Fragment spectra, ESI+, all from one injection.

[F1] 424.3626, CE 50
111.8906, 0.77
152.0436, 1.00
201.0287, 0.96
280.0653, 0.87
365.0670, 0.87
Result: Tentative composition C22H50NO6+. This scan alone may not settle the call. Some main peaks are unassigned, so the spectrum may be mixed. It comes off at 5.9 min.

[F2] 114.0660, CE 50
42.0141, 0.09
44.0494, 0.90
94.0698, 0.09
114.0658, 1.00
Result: C4H8N3O+; most likely C4H7N3O as [M+H]+. No structure assigned. (p = 0.83). It comes off at 5.9 min.
Candidates for C4H7N3O [M+H]+, with the chance of each: Creatinine, CN1CC(=O)NC1=N 37%; something else 63%

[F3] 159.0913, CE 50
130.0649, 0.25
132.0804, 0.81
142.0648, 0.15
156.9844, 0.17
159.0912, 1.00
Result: Losses from the precursor: NH3 to 142.0648, HCN to 132.0804. C10H11N2+; most likely C10H10N2 as [M+H]+. No structure assigned. (p = 0.73). It comes off at 5.9 min.

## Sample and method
Species: Homo sapiens (uninfected)
Instrument: Thermo Orbitrap Exploris 240
Dose: 41 µM
Time: 12 h
Health: uninfected
Material: red blood cells
This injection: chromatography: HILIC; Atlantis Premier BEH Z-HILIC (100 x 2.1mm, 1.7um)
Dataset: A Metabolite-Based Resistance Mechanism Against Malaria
